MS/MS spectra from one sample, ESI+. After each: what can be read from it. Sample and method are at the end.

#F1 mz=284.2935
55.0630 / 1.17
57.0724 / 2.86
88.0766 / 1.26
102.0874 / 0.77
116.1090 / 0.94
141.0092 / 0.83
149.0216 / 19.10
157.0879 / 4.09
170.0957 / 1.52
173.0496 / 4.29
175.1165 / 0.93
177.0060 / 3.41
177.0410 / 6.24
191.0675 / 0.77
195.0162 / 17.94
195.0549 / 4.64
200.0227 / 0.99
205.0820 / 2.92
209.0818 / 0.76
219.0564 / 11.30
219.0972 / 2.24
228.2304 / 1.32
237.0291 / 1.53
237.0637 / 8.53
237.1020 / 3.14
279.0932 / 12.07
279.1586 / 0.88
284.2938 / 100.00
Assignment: The ion is C18H38NO+. Elutes at 3.5 min.

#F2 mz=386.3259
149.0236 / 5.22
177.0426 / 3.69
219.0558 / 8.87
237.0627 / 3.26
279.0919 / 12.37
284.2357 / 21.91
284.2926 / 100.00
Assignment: Tentative composition C22H44NO4+. A better scan would help confirm this. Elutes at 3.5 min.
Peaks: 284.2926 C18H38NO+; 284.2357 C20H30N+

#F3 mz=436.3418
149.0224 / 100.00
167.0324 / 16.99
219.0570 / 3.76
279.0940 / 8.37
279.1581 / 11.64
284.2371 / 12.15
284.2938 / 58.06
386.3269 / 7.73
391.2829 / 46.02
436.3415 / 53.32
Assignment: The ion is C26H46NO4+. Likely class: Benzene and substituted derivatives. A better scan would help confirm this. Elutes at 3.5 min.
Peaks: 436.3415 precursor; 391.2829 C24H39O4+ (C2H7N lost); 386.3269 C22H44NO4+ (C4H2 lost); 284.2938 C18H38NO+; 279.1581 C16H23O4+; 149.0224 C8H5O3+

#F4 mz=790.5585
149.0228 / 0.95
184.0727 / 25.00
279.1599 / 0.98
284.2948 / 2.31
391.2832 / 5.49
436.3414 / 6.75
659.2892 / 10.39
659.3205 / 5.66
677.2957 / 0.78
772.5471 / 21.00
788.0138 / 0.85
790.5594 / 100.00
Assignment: Tentative composition C42H81NO10P+. Likely class: Glycerophospholipids. Elutes at 3.5 min.
Peaks: 790.5594 precursor; 772.5471 C42H79NO9P+ (H2O lost); 436.3414 C26H46NO4+; 391.2832 C24H39O4+; 284.2948 C18H38NO+; 184.0727 C5H15NO4P+

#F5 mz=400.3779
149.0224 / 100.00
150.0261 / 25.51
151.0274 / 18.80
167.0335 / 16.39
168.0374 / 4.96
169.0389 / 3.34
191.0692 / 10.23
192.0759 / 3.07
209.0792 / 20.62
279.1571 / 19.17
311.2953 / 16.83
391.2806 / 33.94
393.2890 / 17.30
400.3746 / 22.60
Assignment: Tentative composition C24H50NO3+. A better scan would help confirm this. Elutes at 3.5 min.

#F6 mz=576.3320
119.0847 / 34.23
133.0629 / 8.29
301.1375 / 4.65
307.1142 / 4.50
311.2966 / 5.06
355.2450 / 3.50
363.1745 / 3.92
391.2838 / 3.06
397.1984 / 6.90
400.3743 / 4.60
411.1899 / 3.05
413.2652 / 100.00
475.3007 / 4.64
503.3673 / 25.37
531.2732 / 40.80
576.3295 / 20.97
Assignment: Neutral losses: C2H7N to 531.2732. By mass alone: 119.0847 C9H11+. No formula scored well. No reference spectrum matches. Elutes at 3.6 min.

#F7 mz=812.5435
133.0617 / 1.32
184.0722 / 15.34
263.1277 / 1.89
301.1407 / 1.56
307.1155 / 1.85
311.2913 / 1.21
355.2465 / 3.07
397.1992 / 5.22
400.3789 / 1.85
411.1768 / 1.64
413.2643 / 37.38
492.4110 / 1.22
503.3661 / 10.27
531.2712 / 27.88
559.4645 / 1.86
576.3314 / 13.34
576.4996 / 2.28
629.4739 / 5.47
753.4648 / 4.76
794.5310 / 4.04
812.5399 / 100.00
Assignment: Ion C44H79NO10P+, likely [M+H]+ of C44H78NO10P; structure open. A better scan would help confirm this. Elutes at 3.6 min.
Peaks: 812.5399 precursor; 794.5310 C44H77NO9P+ (H2O lost); 753.4648 C41H70O10P+ (C3H9N lost); 576.4996 C36H66NO4+; 531.2712 C26H44O9P+; 413.2643 C19H42O7P+; 411.1768 C17H32O9P+; 400.3789 C24H50NO3+; 355.2465 C20H35O5+; 301.1407 C11H26O7P+; 263.1277 C15H19O4+; 184.0722 C5H15NO4P+

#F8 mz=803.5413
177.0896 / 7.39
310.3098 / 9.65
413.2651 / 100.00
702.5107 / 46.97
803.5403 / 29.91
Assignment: Tentative composition C48H76NaO8+. Likely class: Steroids and steroid derivatives. Elutes at 3.6 min.
Peaks: 803.5403 precursor; 413.2651 C24H38NaO4+; 177.0896 C11H13O2+

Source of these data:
This injection: run type: pooled QC
Project: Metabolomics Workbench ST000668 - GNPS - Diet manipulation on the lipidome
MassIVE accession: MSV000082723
